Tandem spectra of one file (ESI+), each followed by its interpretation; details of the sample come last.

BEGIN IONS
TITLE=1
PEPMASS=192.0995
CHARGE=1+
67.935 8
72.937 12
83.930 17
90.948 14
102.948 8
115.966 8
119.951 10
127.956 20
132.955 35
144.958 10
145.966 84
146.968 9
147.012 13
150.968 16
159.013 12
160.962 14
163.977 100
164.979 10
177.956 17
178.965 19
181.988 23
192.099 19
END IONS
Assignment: Reads as inorganic or metal-containing ion. (p = 0.80). RT = 8.7 min

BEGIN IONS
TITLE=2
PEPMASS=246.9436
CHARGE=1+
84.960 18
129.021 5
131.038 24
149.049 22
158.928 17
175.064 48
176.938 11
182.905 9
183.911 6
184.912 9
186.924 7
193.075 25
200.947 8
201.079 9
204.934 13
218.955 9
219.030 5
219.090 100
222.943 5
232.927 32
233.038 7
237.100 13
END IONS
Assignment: Reads as inorganic or metal-containing ion. This scan alone may not settle the call. (p = 0.78). RT = 8.7 min

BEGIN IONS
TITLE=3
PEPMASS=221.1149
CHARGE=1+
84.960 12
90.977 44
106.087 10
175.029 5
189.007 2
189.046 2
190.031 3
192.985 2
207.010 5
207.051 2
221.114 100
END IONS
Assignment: The ion is C11H18NaO3+. Another ion of the same compound would help confirm this. RT = 8.8 min

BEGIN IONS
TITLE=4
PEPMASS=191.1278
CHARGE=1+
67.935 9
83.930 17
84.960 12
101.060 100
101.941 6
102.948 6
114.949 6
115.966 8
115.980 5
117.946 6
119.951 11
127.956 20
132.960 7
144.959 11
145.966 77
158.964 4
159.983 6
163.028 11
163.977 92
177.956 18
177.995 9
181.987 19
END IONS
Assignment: The ion is C9H19O4+. This scan alone may not settle the call. Some main peaks are unassigned, so the spectrum may be mixed. RT = 8.8 min

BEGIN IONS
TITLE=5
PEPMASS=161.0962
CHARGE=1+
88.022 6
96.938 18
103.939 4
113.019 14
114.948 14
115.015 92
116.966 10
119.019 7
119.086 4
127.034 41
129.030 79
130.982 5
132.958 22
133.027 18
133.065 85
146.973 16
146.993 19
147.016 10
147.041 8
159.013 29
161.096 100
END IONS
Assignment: Ion formula probably C11H13O+. Another ion of the same compound would help confirm this. Some main peaks are unassigned, so the spectrum may be mixed. RT = 8.8 min

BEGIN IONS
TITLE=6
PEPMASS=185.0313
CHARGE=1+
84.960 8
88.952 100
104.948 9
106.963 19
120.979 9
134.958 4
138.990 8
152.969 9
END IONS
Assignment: Reads as inorganic or metal-containing ion. (p = 0.80). RT = 8.8 min

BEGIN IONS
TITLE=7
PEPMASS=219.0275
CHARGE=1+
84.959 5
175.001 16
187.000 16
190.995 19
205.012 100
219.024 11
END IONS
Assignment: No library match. No confident formula. Mass differences fit C2H4 to 190.995, CH4O to 187.000. RT = 8.8 min

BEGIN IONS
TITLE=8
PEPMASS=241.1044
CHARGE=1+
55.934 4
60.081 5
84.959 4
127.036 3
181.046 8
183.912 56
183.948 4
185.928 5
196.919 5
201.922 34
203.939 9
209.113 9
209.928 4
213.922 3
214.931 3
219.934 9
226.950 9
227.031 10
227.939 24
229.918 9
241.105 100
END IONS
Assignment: Ion formula probably C10H18NaO5+. Another ion of the same compound would help confirm this. Some main peaks are unassigned, so the spectrum may be mixed. RT = 8.8 min

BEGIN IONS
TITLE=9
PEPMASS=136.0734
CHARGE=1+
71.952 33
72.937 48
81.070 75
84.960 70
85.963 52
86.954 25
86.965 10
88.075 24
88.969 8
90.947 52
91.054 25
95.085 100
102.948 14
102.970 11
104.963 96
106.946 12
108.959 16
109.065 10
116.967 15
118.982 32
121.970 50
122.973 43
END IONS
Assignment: Reads as inorganic or metal-containing ion. (p = 0.80). RT = 8.8 min

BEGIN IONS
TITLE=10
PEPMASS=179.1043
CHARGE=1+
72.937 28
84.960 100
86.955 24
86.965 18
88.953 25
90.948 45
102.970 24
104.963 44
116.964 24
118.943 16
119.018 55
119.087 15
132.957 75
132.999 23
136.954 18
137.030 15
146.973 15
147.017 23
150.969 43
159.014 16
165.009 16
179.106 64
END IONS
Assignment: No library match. No confident formula. RT = 8.8 min

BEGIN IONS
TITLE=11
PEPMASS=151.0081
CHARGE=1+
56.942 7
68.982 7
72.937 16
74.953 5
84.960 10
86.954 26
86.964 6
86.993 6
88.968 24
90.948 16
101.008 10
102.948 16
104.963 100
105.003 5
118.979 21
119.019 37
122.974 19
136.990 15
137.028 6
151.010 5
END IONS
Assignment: Reads as inorganic or metal-containing ion. (p = 0.80). RT = 8.8 min

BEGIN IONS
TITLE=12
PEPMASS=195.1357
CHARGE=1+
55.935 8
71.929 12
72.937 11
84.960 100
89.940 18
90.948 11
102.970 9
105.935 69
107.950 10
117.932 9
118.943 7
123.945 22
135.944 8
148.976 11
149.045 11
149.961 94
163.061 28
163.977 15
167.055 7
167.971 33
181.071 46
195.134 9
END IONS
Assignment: Reads as inorganic or metal-containing ion. (p = 0.80). RT = 8.8 min

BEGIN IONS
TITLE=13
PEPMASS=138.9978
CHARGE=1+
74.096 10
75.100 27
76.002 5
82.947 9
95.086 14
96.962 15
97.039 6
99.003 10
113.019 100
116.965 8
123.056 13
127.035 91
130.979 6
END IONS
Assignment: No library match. No confident formula. RT = 8.8 min

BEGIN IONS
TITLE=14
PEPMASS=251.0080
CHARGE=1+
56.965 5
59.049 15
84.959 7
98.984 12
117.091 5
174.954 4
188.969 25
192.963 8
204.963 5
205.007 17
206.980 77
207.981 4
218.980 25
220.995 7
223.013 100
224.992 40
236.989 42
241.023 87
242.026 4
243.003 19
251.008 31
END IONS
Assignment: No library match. No confident formula. Mass differences fit CO to 223.013. RT = 8.8 min

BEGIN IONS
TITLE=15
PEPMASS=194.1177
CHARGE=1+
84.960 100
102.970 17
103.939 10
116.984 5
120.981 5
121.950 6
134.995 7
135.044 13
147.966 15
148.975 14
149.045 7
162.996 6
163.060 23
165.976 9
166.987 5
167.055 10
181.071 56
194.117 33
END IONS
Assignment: Ion formula probably C11H16NO2+. This spectrum alone may not be enough to confirm it. Some main peaks are unassigned, so the spectrum may be mixed. RT = 8.9 min

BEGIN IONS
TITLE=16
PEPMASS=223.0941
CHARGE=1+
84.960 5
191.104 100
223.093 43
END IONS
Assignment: C10H16NaO4+; most likely C10H16O4 as [M+Na]+. No structure assigned. RT = 8.9 min

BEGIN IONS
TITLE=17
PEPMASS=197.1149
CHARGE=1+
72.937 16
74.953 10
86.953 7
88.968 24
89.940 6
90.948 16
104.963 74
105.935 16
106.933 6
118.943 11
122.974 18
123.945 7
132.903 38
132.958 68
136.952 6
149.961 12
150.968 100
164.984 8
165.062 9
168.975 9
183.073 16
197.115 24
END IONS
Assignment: Reads as inorganic or metal-containing ion. (p = 0.80). RT = 8.9 min

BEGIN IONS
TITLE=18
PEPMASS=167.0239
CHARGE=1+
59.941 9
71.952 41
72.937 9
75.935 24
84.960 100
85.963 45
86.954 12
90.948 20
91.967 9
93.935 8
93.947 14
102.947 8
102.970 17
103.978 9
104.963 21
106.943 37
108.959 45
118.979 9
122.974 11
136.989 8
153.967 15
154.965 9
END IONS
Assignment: Reads as inorganic or metal-containing ion. (p = 0.80). RT = 8.9 min

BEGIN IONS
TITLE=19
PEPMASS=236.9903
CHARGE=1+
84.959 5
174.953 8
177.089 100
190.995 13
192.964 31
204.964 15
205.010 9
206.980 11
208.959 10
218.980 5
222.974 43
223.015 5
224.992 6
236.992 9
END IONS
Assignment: Reads as inorganic or metal-containing ion. (p = 0.80). RT = 8.9 min

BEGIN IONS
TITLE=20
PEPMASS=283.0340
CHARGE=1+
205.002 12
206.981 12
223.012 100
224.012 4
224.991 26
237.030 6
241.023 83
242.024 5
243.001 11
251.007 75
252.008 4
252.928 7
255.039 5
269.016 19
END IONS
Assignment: Reads as metal adduct ion. (p = 0.59). RT = 8.9 min

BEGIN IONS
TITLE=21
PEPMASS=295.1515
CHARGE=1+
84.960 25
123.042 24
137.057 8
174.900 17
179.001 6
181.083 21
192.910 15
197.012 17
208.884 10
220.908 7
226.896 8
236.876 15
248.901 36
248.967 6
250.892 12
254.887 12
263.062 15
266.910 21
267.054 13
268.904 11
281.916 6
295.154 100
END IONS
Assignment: Reads as inorganic or metal-containing ion. (p = 0.80). RT = 8.9 min

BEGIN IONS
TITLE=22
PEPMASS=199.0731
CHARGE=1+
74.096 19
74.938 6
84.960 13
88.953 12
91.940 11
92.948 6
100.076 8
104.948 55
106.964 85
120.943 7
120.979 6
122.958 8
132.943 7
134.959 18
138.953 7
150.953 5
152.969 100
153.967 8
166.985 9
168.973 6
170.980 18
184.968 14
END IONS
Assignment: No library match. No confident formula. RT = 8.9 min

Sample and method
Species: Mus musculus
MS platform: Q Exactive HF
Study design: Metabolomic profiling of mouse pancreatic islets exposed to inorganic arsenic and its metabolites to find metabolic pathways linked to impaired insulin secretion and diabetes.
Sample: material: pancreatic islets
Data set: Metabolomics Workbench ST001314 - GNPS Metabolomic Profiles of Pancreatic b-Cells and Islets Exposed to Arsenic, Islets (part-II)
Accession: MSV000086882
